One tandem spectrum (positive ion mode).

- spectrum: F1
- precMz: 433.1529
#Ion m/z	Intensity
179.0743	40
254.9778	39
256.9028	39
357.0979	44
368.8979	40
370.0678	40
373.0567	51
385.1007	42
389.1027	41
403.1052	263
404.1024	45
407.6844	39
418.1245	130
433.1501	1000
Composition C22H25O9+; not identified further. A better scan would help confirm this. Retention time: 332 s.

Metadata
Organism: Citrus sinensis
Acquired on: maXis 4G
Extract: ethanol
Material: leaf
Strain: Valencia orange
Project: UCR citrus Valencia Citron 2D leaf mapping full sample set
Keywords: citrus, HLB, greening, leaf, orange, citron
